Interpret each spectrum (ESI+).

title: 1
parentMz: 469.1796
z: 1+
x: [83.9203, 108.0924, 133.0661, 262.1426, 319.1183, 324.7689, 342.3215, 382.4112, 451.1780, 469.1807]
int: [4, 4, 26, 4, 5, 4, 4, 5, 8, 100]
label: [null, null, "C9H9O+", null, null, null, null, null, "C24H28NaO7+ (loss of H2O)", "precursor"]
-> Tentative composition C24H30NaO8+. A better scan would help confirm this. Elutes at 264 s.

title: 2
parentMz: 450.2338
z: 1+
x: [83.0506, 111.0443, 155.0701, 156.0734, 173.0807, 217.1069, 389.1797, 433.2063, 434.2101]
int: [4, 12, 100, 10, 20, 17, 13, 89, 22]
label: ["C5H7O+", "C6H7O2+", "C8H11O3+", null, "C8H13O4+", "C10H17O5+", "C18H29O9+ (loss of C2H7NO)", "C20H33O10+ (loss of NH3)", null]
-> Likely 1,4,7,14,17,20-hexaoxacyclohexacosane-8,13,21,26-tetrone, O=C1CCCCC(=O)OCCOCCOC(=O)CCCCC(=O)OCCOCCO1 (C20H32O10, [M+NH4]+). Class: Carboxylic acids and derivatives. Elutes at 269 s.
Structure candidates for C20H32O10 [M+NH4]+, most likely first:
1,4,7,14,17,20-hexaoxacyclohexacosane-8,13,21,26-tetrone, O=C1CCCCC(=O)OCCOCCOC(=O)CCCCC(=O)OCCOCCO1 0.74
none of these 0.26

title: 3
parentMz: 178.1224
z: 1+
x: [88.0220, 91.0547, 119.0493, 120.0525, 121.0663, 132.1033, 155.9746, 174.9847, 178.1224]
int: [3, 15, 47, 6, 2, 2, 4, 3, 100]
label: [null, "C7H7+ (loss of C4H9NO)", "C8H7O+ (loss of C3H9N)", null, "C8H9O+ (loss of C3H7N)", null, null, null, "precursor"]
-> Ion formula C11H16NO+; adduct and structure open. A better scan would help confirm this. Elutes at 273 s.

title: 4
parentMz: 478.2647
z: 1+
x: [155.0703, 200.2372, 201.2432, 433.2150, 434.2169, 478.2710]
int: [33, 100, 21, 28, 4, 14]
label: ["C8H11O3+", "C13H30N+", null, null, null, "precursor"]
-> Ion formula C22H40NO10+; adduct and structure open. A better scan would help confirm this. Elutes at 273 s.

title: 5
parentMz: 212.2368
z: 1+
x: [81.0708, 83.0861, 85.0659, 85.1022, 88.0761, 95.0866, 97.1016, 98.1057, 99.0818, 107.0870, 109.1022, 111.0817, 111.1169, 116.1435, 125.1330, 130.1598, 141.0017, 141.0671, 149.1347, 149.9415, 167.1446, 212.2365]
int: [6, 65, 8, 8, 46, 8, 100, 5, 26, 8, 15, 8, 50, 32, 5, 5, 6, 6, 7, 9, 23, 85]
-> Low-mass fragments fit 125.1330 C9H17+, 116.1435 C7H18N+, 111.1169 C8H15+, 97.1016 C7H13+, 85.1022 C6H13+, 83.0861 C6H11+. Tentative formulas, best first: C14H30N+ (58% of fragment height). Elutes at 273 s.

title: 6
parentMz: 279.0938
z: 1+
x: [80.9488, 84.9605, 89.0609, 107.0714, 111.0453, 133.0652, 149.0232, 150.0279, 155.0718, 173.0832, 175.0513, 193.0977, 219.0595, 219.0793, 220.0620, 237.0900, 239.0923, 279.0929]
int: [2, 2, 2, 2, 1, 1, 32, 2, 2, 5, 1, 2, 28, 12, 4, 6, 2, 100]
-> Tentative composition C18H16OP+. Elutes at 275 s.

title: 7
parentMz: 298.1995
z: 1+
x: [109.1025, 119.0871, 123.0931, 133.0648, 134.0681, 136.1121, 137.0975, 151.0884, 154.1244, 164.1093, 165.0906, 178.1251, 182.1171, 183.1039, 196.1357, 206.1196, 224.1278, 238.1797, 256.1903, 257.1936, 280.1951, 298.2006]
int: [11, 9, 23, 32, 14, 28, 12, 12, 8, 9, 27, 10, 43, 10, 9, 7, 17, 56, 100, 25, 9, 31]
label: ["C8H13+", "C9H11+", null, "C9H9O+", null, "C9H14N+", "C9H13O+", null, "C9H16NO+", "C10H14NO+", "C10H13O2+", "C11H16NO+", "C10H16NO2+", "C10H15O3+", "C11H18NO2+", null, "C12H18NO3+ (loss of C4H10O)", "C14H24NO2+ (loss of C2H4O2)", "C14H26NO3+ (loss of C2H2O)", null, null, "precursor"]
-> Tentative composition C16H28NO4+. Elutes at 275 s.

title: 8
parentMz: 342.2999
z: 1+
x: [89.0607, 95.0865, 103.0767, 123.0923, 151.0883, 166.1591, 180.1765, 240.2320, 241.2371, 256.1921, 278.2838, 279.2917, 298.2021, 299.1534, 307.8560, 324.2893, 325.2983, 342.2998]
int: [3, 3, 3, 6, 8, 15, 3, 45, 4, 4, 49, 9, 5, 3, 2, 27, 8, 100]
label: [null, "C7H11+", "C5H11O2+", null, null, "C11H20N+", "C12H22N+", "C15H30NO+", null, "C14H26NO3+ (loss of C6H14)", "C19H36N+ (loss of CH2O2 + H2O)", null, null, null, null, "C20H38NO2+ (loss of H2O)", null, "precursor"]
-> Ion C20H40NO3+, likely [M+H]+ of C20H39NO3; structure open. A better scan would help confirm this. Elutes at 277 s.

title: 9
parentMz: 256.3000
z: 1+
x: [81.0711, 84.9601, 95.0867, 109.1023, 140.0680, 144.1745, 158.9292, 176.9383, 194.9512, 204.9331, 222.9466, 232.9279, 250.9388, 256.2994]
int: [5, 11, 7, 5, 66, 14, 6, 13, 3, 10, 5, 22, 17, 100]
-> Low-mass fragments fit 144.1745 C9H22N+. Elutes at 279 s.

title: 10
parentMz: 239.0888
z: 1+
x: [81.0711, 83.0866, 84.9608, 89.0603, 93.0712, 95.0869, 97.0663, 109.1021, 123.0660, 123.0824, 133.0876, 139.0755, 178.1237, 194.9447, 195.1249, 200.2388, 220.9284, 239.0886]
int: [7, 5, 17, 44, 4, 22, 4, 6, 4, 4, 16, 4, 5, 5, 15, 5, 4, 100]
label: ["C6H9+", "C6H11+", null, "C4H9O2+", "C7H9+", "C7H11+", "C6H9O+", "C8H13+", "C4H11O4+", "C8H11O+", "C6H13O3+", "C8H11O2+", null, null, null, null, null, "precursor"]
-> [M+Na]+ of C10H16O5; best candidate, uncertain: Lactone G (AA-DEG), O=C1CCCCC(=O)OCCOCCO1. Another ion of the same compound would help confirm this. Elutes at 280 s.

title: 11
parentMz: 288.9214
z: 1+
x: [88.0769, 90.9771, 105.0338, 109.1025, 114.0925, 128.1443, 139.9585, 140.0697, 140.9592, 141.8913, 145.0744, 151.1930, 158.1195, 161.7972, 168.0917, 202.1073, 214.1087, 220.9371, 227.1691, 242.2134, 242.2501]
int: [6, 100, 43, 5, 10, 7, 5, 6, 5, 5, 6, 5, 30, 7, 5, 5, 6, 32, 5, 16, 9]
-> Low-mass fragments fit 88.0769 C4H10NO+. Elutes at 284 s.

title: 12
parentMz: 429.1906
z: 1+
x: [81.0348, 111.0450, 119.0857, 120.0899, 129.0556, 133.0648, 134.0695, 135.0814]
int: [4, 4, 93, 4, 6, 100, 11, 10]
label: ["C5H5O+", "C6H7O2+", "C9H11+", null, "C6H9O3+", "C9H9O+", null, "C9H11O+"]
-> Tentative composition C24H29O7+. Elutes at 286 s.

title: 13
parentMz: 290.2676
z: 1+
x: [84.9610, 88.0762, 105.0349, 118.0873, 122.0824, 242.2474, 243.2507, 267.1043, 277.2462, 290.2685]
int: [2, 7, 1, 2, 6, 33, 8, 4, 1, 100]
label: [null, "C4H10NO+", null, "C5H12NO2+", "C4H12NO3+", "C15H32NO+ (loss of CH4O2)", null, null, null, "precursor"]
-> Ion C16H36NO3+, likely [M+H]+ of C16H35NO3; structure open. Elutes at 287 s.
Structure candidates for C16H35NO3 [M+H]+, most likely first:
N,N-bis(2-hydroxyethyl)dodecan-1-amine oxide, CCCCCCCCCCCC[N+]([O-])(CCO)CCO 0.46
none of these 0.54

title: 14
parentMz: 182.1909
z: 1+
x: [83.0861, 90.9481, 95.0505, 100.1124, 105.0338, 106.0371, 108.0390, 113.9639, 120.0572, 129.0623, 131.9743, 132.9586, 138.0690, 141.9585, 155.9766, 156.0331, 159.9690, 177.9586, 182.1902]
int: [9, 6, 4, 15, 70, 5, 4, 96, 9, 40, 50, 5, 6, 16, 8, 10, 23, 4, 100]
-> Tentative composition C12H24N+. Much of the strong signal is not assigned to this ion. Elutes at 287 s.

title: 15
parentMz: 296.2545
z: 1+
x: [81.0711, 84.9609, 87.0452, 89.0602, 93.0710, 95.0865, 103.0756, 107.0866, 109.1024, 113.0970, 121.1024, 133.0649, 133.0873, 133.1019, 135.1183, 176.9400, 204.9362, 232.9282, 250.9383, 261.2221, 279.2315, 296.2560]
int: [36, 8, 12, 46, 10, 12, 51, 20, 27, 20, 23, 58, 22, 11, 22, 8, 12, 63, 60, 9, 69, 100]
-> Low-mass fragments fit 95.0865 C7H11+, 93.0710 C7H9+, 89.0602 C4H9O2+, 87.0452 C4H7O2+, 81.0711 C6H9+. Elutes at 288 s.

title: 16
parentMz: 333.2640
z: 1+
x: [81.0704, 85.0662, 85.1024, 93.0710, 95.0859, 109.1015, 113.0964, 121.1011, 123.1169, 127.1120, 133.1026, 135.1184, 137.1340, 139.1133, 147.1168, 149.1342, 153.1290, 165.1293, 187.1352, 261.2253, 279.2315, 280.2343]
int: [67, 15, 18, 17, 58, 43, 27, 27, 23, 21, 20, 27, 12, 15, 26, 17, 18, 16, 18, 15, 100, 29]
label: ["C6H9+", "C5H9O+", "C6H13+", "C7H9+", "C7H11+", "C8H13+", "C7H13O+", "C9H13+", "C9H15+", "C8H15O+", "C10H13+", "C10H15+", "C10H17+", "C9H15O+", "C11H15+", "C11H17+", "C10H17O+", "C11H17O+", "C10H19O3+", null, "C18H31O2+ (loss of 3 H2O)", null]
-> Ion C18H37O5+, likely [M+H]+ of C18H36O5; structure open. Class: Fatty Acyls. Elutes at 289 s.
Structure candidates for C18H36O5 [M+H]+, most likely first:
9,11,12-trihydroxyoctadecanoic acid, CCCCCCC(O)C(O)CC(O)CCCCCCCC(=O)O 0.09
10,11,12-trihydroxyoctadecanoic acid, CCCCCCC(O)C(O)C(O)CCCCCCCCC(=O)O 0.06
9,10,12-trihydroxyoctadecanoic acid, CCCCCCC(O)CC(O)C(O)CCCCCCCC(=O)O 0.05
none of these 0.80

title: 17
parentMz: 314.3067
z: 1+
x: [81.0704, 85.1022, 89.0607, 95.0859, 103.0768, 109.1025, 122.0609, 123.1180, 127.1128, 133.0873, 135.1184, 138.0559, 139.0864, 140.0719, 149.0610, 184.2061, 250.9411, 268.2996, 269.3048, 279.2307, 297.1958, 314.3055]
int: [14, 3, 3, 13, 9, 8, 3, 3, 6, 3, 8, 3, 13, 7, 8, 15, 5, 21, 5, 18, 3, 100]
label: ["C6H9+", "C6H13+", null, "C7H11+", "C5H11O2+", "C8H13+", null, "C9H15+", "C8H15O+", null, "C10H15+", null, null, null, null, "C12H26N+", null, "C18H38N+ (loss of CH2O2)", null, null, null, "precursor"]
-> Ion C19H40NO2+, likely [M+H]+ of C19H39NO2; structure open. A better scan would help confirm this. Elutes at 289 s.
Structure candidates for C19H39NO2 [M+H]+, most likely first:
CCCCCCCCCCCC(NCCCCCC)C(=O)O (in silico) 0.11
none of these 0.89

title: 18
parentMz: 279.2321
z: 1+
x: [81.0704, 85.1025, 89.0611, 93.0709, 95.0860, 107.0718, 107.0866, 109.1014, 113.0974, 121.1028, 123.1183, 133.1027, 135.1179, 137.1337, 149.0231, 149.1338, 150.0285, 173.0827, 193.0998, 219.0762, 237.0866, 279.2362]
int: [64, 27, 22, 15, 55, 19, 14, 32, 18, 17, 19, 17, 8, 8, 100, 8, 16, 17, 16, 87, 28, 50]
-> Low-mass fragments fit 149.1338 C11H17+, 137.1337 C10H17+, 135.1179 C10H15+, 133.1027 C10H13+, 123.1183 C9H15+, 121.1028 C9H13+, 107.0866 C8H11+, 95.0860 C7H11+, 93.0709 C7H9+, 89.0611 C4H9O2+, 85.1025 C6H13+, 81.0704 C6H9+. Elutes at 291 s.

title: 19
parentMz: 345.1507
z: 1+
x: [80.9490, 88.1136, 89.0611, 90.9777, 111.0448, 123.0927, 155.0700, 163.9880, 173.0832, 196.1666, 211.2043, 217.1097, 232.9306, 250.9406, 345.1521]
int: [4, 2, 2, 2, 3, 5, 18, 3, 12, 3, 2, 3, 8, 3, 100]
label: [null, null, "C4H9O2+", null, "C6H7O2+", null, null, null, "C8H13O4+", null, null, "C10H17O5+", null, null, "precursor"]
-> [M+Na]+ of C14H26O8; best candidate, uncertain: bis[2-(2-hydroxyethoxy)ethyl] hexanedioate, O=C(CCCCC(=O)OCCOCCO)OCCOCCO. Another ion of the same compound would help confirm this. Elutes at 293 s.

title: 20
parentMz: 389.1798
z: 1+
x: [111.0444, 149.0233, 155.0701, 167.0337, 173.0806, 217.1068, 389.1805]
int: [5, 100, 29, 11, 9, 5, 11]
label: ["C6H7O2+", "C8H5O3+", "C8H11O3+", "C8H7O4+", "C8H13O4+", "C10H17O5+", "precursor"]
-> [M+H]+ of C18H28O9; best candidate, uncertain: 1,4,7,14,17-pentaoxacyclotricosane-8,13,18,23-tetrone, O=C1CCCCC(=O)OCCOC(=O)CCCCC(=O)OCCOCCO1. Elutes at 294 s.
Structure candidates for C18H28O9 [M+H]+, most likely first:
1,4,7,14,17-pentaoxacyclotricosane-8,13,18,23-tetrone, O=C1CCCCC(=O)OCCOC(=O)CCCCC(=O)OCCOCCO1 0.61
none of these 0.39

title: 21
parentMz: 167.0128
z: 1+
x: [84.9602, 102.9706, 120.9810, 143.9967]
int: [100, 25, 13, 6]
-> Likely inorganic or metal-containing ion. Elutes at 295 s.

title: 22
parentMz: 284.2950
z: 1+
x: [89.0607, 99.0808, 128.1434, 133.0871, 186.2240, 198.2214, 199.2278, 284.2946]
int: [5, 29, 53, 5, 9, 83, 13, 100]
label: [null, "C6H11O+", "C8H18N+", null, "C12H28N+ (loss of C6H10O)", "C13H28N+ (loss of C5H10O)", null, "precursor"]
-> Ion C18H38NO+, likely [M+H]+ of C18H37NO; structure open. Elutes at 296 s.

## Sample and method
Organism: Homo sapiens
Acquired on: Q Exactive
Study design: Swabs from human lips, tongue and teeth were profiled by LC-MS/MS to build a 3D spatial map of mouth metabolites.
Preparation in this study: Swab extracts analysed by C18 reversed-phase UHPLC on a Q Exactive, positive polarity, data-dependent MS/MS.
Material: mouth swab
Method: C18 RP-UHPLC, Q Exactive, positive mode
Study: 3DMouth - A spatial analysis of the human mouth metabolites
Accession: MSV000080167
